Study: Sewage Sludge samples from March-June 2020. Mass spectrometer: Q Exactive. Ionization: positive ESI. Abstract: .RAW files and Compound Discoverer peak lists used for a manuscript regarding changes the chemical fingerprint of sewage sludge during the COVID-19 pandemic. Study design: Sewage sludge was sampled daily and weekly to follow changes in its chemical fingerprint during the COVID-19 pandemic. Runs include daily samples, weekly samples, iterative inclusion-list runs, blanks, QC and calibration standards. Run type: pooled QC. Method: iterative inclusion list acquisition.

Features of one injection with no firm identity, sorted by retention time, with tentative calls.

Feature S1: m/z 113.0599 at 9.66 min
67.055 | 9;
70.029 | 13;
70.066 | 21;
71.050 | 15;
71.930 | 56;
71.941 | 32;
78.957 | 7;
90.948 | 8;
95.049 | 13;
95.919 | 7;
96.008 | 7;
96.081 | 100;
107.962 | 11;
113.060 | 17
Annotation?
Precursor loses H2O to 95.049, C2H2O to 71.050. No formula scored well. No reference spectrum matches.

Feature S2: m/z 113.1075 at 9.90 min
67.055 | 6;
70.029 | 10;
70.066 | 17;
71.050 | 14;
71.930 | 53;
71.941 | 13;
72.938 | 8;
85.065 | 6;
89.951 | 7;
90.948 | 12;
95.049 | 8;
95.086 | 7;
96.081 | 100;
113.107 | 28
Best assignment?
Precursor loses NH3 to 96.081. Assigned ions: 96.081 C6H10N+, 70.066 C4H8N+, 67.055 C5H7+. Ion C6H13N2+, likely [M+H]+ of C6H12N2; structure open.

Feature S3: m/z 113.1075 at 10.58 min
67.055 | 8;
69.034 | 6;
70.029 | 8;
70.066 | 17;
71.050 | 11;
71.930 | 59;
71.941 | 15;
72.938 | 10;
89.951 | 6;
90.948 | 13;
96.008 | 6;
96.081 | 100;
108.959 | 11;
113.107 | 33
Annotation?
Precursor loses NH3 to 96.081. Peaks explained: 96.081 C6H10N+, 70.066 C4H8N+, 67.055 C5H7+. Ion C6H13N2+, likely [M+H]+ of C6H12N2; structure open.

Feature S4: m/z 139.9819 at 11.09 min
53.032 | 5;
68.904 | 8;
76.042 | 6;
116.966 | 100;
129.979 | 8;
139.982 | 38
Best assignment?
Likely inorganic or metal-containing ion.

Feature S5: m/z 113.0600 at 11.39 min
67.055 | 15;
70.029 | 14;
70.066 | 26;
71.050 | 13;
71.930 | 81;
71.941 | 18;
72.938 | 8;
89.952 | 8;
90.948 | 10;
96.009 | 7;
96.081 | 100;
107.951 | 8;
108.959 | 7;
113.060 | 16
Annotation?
Precursor loses C2H2O to 71.050, CH2O2 to 67.055. No formula scored well. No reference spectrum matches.

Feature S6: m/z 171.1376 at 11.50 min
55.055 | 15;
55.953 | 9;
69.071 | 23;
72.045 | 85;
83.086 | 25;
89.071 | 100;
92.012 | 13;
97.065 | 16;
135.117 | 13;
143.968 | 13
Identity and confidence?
Precursor loses 2 H2O to 135.117. Ion C10H19O2+, likely [M+H]+ of C10H18O2; structure open.

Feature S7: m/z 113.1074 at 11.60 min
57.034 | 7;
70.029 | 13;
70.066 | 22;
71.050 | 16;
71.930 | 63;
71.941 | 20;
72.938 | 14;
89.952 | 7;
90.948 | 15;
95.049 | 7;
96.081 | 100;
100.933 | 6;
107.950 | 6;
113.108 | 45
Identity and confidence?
Precursor loses NH3 to 96.081. Ion C6H13N2+, likely [M+H]+ of C6H12N2; structure open.

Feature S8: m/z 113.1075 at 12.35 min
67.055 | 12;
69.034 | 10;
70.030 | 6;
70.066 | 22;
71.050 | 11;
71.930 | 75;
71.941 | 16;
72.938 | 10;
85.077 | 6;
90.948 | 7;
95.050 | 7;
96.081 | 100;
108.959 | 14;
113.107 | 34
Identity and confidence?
Precursor loses NH3 to 96.081. Main product ions: 96.081 C6H10N+, 85.077 C4H9N2+, 70.066 C4H8N+, 67.055 C5H7+. Ion C6H13N2+, likely [M+H]+ of C6H12N2; structure open.

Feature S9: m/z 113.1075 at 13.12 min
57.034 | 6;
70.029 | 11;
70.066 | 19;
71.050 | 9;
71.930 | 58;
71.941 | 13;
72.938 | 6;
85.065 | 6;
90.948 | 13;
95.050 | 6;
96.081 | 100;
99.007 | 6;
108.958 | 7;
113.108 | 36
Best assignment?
Precursor loses NH3 to 96.081. Ion C6H13N2+, likely [M+H]+ of C6H12N2; structure open.

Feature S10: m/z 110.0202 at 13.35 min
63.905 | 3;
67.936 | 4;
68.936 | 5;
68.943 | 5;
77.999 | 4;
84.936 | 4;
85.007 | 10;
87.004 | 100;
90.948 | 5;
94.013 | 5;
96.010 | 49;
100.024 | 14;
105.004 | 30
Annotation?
Probably not a sample metabolite as such: magnesium adduct ion, MgC2H4N3O+.

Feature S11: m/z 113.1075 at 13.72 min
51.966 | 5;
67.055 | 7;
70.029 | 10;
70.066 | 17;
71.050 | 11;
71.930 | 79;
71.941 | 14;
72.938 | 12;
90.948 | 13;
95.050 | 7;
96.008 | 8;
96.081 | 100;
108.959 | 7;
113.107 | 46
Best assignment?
Precursor loses NH3 to 96.081. Ion C6H13N2+, likely [M+H]+ of C6H12N2; structure open.

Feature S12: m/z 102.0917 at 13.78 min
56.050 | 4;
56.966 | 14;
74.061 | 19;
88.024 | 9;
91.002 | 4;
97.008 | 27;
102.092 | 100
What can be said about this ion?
Precursor loses C2H4 to 74.061, C2H6O to 56.050. The ion is C5H12NO+.

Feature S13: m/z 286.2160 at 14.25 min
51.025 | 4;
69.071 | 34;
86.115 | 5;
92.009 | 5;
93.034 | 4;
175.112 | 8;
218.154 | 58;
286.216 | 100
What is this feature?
Precursor loses C5H8 to 218.154. [M+H]+ of C19H27NO; probably Pentazocine, CC(C)=CCN1CCC2(C)c3cc(O)ccc3CC1C2C or a near isomer.
Possible structures for C19H27NO [M+H]+ (probability): Pentazocine, CC(C)=CCN1CCC2(C)c3cc(O)ccc3CC1C2C (0.22); CC(C)=CCN1C2CCCC(c3cccc(O)c3)(C2)C1C (0.06); none of these (0.72)

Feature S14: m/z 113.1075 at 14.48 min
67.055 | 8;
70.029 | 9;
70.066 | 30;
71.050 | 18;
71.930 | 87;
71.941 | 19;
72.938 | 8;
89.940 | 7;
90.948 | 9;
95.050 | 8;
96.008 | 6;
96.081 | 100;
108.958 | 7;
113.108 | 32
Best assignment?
Precursor loses NH3 to 96.081. Fragments: 96.081 C6H10N+, 70.066 C4H8N+, 67.055 C5H7+. Ion C6H13N2+, likely [M+H]+ of C6H12N2; structure open.

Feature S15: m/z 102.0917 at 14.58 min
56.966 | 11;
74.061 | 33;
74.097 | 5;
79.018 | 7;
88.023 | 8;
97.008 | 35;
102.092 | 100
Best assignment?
Precursor loses CO to 74.097, C2H4 to 74.061. Assigned ions: 74.097 C4H12N+, 74.061 C3H8NO+. The ion is C5H12NO+.

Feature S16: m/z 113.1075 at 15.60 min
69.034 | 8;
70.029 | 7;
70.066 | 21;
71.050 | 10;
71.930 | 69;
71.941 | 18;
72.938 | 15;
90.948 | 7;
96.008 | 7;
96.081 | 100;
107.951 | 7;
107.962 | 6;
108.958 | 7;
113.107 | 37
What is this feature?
Precursor loses NH3 to 96.081. Ion C6H13N2+, likely [M+H]+ of C6H12N2; structure open.

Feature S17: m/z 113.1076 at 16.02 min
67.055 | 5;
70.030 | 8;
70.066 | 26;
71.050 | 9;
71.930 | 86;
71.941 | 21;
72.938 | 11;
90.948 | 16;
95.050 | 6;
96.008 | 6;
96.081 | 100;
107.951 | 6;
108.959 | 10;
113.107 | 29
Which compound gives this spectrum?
Precursor loses NH3 to 96.081. Ion C6H13N2+, likely [M+H]+ of C6H12N2; structure open.

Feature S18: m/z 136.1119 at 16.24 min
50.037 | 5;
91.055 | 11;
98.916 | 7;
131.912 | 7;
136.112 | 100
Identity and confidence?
Precursor loses C2H7N to 91.055. The ion is C9H14N+.

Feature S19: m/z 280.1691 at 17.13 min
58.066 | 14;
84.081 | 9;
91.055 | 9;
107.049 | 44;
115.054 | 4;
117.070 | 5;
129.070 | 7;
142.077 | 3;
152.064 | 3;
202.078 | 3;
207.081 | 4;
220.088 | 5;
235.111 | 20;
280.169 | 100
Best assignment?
Precursor loses C2H7N to 235.111. Likely Doxepin, CN(C)CCC=C1c2ccccc2COc2ccccc21 (C19H21NO, [M+H]+).
Possible structures for C19H21NO [M+H]+ (probability): Doxepin, CN(C)CCC=C1c2ccccc2COc2ccccc21 (0.89); none of these (0.11)

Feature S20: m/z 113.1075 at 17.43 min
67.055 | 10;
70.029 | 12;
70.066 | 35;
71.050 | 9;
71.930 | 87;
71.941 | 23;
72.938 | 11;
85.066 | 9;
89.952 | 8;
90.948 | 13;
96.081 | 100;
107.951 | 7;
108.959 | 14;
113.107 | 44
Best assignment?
Precursor loses NH3 to 96.081. Ion C6H13N2+, likely [M+H]+ of C6H12N2; structure open.

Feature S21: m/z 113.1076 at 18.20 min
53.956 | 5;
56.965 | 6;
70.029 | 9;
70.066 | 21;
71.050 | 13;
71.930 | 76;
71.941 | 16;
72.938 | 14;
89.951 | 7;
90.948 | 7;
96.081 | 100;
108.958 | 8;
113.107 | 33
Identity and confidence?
Precursor loses NH3 to 96.081. Ion C6H13N2+, likely [M+H]+ of C6H12N2; structure open.

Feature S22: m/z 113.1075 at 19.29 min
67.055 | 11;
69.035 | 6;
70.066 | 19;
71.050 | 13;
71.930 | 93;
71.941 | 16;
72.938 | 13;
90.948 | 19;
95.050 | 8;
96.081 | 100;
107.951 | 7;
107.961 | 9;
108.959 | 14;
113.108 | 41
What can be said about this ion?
Precursor loses NH3 to 96.081. Assigned ions: 96.081 C6H10N+, 70.066 C4H8N+. Ion C6H13N2+, likely [M+H]+ of C6H12N2; structure open.

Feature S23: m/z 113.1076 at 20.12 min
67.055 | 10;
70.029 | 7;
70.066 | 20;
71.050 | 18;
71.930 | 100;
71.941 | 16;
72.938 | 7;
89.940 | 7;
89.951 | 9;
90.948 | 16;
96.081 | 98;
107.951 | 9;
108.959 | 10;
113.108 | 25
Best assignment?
Precursor loses NH3 to 96.081. Ion C6H13N2+, likely [M+H]+ of C6H12N2; structure open.

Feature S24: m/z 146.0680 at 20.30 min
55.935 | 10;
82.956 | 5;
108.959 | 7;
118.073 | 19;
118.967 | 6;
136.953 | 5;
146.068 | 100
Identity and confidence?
Precursor loses CO to 118.073. Best ion formula, uncertain: C10H9O+. The selected precursor is its M+1 isotope peak.

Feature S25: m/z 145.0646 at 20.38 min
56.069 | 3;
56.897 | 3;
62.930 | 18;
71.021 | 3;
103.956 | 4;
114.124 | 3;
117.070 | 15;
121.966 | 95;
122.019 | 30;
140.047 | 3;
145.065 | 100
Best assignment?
Precursor loses CO to 117.070. The ion is C10H9O+. Much of the strong signal is not assigned to this ion.

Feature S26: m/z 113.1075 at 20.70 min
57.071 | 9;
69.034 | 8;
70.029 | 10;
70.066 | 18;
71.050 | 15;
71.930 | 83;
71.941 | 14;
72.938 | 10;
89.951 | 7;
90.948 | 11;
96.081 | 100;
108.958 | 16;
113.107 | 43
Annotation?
Precursor loses NH3 to 96.081. Ion C6H13N2+, likely [M+H]+ of C6H12N2; structure open.

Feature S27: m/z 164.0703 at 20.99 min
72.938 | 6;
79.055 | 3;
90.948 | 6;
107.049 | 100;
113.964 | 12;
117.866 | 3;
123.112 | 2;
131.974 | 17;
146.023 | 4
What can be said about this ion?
Best ion formula, uncertain: C9H10NO2+.

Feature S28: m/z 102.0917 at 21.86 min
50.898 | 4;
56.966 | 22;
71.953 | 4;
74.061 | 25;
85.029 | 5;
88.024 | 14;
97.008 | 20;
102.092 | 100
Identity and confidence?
Precursor loses C2H4 to 74.061. The ion is C5H12NO+.

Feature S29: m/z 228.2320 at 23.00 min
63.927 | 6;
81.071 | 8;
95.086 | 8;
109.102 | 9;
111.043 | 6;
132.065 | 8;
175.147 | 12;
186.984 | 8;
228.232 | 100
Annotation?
The ion is C14H30NO+. A better scan would help confirm this.
